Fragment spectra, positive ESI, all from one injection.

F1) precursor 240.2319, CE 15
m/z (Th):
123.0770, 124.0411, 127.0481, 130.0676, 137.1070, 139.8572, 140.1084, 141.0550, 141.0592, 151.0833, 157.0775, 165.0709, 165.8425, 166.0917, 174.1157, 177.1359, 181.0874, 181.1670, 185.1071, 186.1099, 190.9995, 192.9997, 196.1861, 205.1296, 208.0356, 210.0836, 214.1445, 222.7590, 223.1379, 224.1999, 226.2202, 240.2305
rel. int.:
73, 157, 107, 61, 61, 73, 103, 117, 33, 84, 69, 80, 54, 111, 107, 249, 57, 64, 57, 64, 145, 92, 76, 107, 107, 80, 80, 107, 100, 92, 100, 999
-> No formula scored well. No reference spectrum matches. Eluted at 21.9 min.

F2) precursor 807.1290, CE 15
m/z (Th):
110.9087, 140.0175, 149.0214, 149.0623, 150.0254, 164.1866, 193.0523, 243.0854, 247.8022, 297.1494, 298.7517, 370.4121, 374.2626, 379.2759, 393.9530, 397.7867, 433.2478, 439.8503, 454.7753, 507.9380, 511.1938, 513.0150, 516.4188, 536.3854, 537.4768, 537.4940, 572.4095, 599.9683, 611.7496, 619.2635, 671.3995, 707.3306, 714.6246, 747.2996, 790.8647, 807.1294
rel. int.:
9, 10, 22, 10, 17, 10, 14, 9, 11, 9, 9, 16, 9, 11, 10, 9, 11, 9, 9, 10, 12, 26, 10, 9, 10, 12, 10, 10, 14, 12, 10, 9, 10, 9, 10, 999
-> Best ion formula, uncertain: C40H32KO16+. This ion alone may not settle the call. Eluted at 22.6 min.

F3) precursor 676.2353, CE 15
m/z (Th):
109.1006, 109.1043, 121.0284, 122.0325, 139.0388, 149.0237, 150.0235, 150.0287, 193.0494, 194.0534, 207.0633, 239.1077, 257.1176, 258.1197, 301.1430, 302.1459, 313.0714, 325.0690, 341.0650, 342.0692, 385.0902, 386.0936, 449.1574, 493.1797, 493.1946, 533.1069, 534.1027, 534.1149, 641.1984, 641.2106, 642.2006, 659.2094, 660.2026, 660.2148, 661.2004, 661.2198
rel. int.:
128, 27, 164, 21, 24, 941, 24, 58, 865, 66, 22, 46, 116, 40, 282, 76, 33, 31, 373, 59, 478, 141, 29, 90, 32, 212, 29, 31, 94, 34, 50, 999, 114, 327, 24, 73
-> Fragments with one fitting formula: 109.1006 C8H13+. No formula scored well. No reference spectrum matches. Eluted at 23.5 min.

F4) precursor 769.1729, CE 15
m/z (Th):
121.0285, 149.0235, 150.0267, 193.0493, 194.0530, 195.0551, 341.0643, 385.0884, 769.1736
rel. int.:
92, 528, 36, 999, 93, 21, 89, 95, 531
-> Tentatively O=C1OCCOC(=O)c2ccc(cc2)C(=O)OCCOC(=O)c2ccc(cc2)C(=O)OCCOC(=O)c2ccc(cc2)C(=O)OCCOC(=O)c2ccc1cc2 (C40H32O16, [M+H]+). Eluted at 24.8 min.
Peaks: 121.0285 = C7H5O2+; 149.0235 = C8H5O3+; 193.0493 = C10H9O4+; 341.0643 = C18H13O7+; 769.1736 = precursor
Structure candidates for C40H32O16 [M+H]+, most likely first: O=C1OCCOC(=O)c2ccc(cc2)C(=O)OCCOC(=O)c2ccc(cc2)C(=O)OCCOC(=O)c2ccc(cc2)C(=O)OCCOC(=O)c2ccc1cc2 0.54; something else 0.46

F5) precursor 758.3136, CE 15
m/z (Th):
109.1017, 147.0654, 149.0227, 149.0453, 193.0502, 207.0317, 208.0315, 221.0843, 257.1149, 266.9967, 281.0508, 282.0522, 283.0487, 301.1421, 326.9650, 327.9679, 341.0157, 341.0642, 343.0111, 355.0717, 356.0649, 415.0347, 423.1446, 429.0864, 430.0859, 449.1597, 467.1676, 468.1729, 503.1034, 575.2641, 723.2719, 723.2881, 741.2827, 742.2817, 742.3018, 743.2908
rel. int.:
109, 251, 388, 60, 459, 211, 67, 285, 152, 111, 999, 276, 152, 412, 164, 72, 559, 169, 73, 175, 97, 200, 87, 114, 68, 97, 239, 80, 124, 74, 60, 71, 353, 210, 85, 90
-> Fragments with one fitting formula: 147.0654 C6H11O4+, 109.1017 C8H13+. No formula scored well. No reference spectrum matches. Eluted at 24.8 min.

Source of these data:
Acquired on: Waters SYNAPT G2-S
